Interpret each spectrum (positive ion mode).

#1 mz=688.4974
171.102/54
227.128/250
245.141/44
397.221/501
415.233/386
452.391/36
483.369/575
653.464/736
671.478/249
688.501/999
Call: Best ion formula, uncertain: C37H70NO10+. Retention 155 s.
Peak assignments: 688.501 precursor; 671.478 C37H67O10+; 653.464 C37H65O9+; 483.369 C28H51O6+; 415.233 C21H35O8+; 227.128 C12H19O4+; 171.102 C9H15O3+

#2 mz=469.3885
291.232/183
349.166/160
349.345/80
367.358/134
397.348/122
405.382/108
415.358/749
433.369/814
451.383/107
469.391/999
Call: C28H53O5+; most likely C28H52O5 as [M+H]+. No structure assigned. Retention 88 s.
Peak assignments: 469.391 precursor; 451.383 C28H51O4+; 433.369 C28H49O3+; 415.358 C28H47O2+; 397.348 C28H45O+; 367.358 C24H47O2+; 349.345 C24H45O+

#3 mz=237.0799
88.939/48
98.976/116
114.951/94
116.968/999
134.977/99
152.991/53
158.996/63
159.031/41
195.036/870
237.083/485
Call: Likely calcium adduct ion: CaC8H21O3S+. Retention 146 s.

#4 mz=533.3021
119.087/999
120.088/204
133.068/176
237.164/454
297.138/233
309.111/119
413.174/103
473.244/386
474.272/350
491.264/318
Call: Small ions: 119.087 C9H11+. Formula: undetermined. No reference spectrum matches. Retention 139 s.

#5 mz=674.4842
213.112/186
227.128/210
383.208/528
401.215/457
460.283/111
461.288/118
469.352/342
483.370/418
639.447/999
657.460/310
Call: Best ion formula, uncertain: C36H68NO10+. Retention 140 s.
Peak assignments: 657.460 C36H65O10+; 639.447 C36H63O9+; 483.370 C28H51O6+; 469.352 C27H49O6+; 227.128 C12H19O4+; 213.112 C11H17O4+

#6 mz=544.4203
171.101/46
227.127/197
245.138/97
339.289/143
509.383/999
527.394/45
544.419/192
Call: Best ion formula, uncertain: C30H58NO7+. Retention 164 s.
Peak assignments: 544.419 precursor; 527.394 C30H55O7+; 509.383 C30H53O6+; 339.289 C21H39O3+; 245.138 C12H21O5+; 227.127 C12H19O4+; 171.101 C9H15O3+

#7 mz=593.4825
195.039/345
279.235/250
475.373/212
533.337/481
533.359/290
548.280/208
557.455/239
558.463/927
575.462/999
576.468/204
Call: Formula: undetermined. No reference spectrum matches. Retention 117 s.

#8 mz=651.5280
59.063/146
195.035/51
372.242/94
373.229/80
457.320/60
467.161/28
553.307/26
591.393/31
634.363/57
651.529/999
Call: Composition C38H71N2O6+; not identified further. This ion alone may not settle the call. Retention 117 s.

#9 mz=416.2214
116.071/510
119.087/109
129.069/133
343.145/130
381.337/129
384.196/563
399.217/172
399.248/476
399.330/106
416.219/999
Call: Precursor loses CH4O to 384.196. Small ions: 119.087 C9H11+, 116.071 C5H10NO2+. Formula: undetermined. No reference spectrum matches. Retention 121 s.

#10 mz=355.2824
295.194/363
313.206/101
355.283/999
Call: Composition C19H40NaO4+; not identified further. This ion alone may not settle the call. Retention 141 s.

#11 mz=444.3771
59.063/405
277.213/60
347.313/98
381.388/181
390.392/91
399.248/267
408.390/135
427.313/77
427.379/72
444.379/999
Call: Formula: undetermined. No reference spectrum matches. Retention 180 s.

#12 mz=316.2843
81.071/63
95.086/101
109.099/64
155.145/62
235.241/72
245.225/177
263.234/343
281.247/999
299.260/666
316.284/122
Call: Best ion formula, uncertain: C18H38NO3+. This ion alone may not settle the call. Retention 70 s.
Peak assignments: 316.284 precursor; 299.260 C18H35O3+; 281.247 C18H33O2+; 235.241 C17H31+; 95.086 C7H11+

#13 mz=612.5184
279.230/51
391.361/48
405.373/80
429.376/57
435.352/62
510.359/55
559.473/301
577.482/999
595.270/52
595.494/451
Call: C36H70NO6+; most likely C36H66O6 as [M+NH4]+. No structure assigned. Retention 124 s.
Peak assignments: 595.494 C36H67O6+; 577.482 C36H65O5+; 559.473 C36H63O4+; 405.373 C27H49O2+; 391.361 C26H47O2+

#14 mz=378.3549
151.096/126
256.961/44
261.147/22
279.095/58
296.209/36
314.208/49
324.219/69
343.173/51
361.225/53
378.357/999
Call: Formula: undetermined. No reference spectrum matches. Retention 141 s.

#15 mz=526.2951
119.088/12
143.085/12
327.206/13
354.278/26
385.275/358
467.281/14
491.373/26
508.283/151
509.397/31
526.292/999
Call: Probably LPE 22:6, C27H44NO7P, as [M+H]+. Retention 80 s.
Peak assignments: 526.292 precursor; 508.283 C27H43NO6P+; 385.275 C25H37O3+

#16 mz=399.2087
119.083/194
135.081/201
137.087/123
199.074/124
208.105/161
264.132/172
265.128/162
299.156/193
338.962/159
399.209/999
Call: Formula: undetermined. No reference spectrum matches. Retention 73 s.

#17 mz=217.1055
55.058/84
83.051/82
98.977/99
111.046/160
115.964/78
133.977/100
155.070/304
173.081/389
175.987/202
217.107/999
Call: [M+H]+ of C10H16O5; probably Lactone G (AA-DEG), O=C1CCCCC(=O)OCCOCCO1 or a near isomer. Retention 180 s.

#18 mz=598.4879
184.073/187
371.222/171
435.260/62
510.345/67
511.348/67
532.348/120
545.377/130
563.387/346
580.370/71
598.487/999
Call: Formula: undetermined. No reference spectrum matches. Retention 124 s.

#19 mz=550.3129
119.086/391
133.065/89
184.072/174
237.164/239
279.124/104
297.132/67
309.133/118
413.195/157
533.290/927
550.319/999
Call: Precursor loses NH3 to 533.290. Small ions: 119.086 C9H11+. Tentative formulas, best first: C28H44N3O8+ 0.11. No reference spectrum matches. Retention 109 s.

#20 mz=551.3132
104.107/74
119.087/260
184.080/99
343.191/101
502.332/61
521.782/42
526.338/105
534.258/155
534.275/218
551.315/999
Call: Small ions: 119.087 C9H11+, 104.107 C5H14NO+. Commonly read as 104.107 (choline), though other structures fit. Formula: undetermined. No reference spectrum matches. Retention 83 s.

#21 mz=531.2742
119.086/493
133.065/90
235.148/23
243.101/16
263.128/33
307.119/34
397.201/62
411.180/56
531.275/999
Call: Best ion formula, uncertain: C33H39O6+. This ion alone may not settle the call. Retention 130 s.
Peak assignments: 531.275 precursor; 411.180 C24H27O6+; 397.201 C24H29O5+; 307.119 C16H19O6+; 263.128 C15H19O4+; 235.148 C18H19+; 133.065 C9H9O+; 119.086 C9H11+

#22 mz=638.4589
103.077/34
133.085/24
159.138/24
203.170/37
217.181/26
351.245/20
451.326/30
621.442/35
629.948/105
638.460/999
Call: Formula: undetermined. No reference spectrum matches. Retention 63 s.

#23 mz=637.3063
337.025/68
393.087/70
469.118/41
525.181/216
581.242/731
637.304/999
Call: Best ion formula, uncertain: C33H51O8P2+. This ion alone may not settle the call. Retention 159 s.
Peak assignments: 637.304 precursor; 581.242 C29H43O8P2+; 525.181 C25H35O8P2+; 469.118 C21H27O8P2+; 393.087 C15H23O8P2+

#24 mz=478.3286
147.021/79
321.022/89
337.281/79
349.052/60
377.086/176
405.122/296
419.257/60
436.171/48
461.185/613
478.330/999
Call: Composition C24H49NO6P+; not identified further. This ion alone may not settle the call. Much of the strong signal is not assigned to this ion. Retention 100 s.

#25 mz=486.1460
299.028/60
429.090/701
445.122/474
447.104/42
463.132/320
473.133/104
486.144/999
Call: Likely siloxane background ion. Retention 141 s.

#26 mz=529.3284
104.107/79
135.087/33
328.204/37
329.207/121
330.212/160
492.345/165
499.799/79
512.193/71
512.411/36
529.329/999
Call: Small ions: 104.107 C5H14NO+. Commonly read as 104.107 (choline), though other structures fit. Formula: undetermined. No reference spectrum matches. Retention 126 s.

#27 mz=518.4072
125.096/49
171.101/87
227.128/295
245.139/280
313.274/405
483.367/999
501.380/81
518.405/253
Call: Best ion formula, uncertain: C28H56NO7+. Retention 148 s.
Peak assignments: 518.405 precursor; 501.380 C28H53O7+; 483.367 C28H51O6+; 313.274 C19H37O3+; 245.139 C12H21O5+; 227.128 C12H19O4+; 171.101 C9H15O3+; 125.096 C8H13O+

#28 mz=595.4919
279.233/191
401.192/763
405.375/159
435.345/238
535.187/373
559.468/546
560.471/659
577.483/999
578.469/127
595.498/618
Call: C36H67O6+; most likely C36H66O6 as [M+H]+. No structure assigned. Retention 142 s.

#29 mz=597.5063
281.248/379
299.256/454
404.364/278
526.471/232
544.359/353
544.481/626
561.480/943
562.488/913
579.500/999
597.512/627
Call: Best ion formula, uncertain: C36H69O6+. Retention 162 s.

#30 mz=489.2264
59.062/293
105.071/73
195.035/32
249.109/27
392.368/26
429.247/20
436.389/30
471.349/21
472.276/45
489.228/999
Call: Small ions: 105.071 C8H9+. Formula: undetermined. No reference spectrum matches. Retention 89 s.

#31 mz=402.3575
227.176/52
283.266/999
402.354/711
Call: Tentative formulas, best first: C23H48NO4+ 0.60. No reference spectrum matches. Retention 123 s.

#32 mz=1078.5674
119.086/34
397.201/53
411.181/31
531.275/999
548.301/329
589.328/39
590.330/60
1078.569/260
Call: Best ion formula, uncertain: C66H80NO12+. This ion alone may not settle the call. Much of the strong signal is not assigned to this ion. Retention 135 s.

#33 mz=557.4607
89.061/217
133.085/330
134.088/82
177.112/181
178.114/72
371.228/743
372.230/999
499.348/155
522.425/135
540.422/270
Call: Precursor loses H2O + NH3 to 522.425. Small ions: 89.061 C4H9O2+. Commonly read as 89.061 (polyethylene glycol unit), though other structures fit. Formula: undetermined. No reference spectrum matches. Retention 101 s.

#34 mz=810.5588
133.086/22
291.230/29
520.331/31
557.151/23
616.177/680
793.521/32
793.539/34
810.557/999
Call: C41H80NO14+; most likely C41H76O14 as [M+NH4]+. No structure assigned. Retention 82 s.

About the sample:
Species: Homo sapiens
Clinical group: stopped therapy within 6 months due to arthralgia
Material: serum
Method: positive mode
Time: baseline
Treatment: before aromatase inhibitor therapy
Data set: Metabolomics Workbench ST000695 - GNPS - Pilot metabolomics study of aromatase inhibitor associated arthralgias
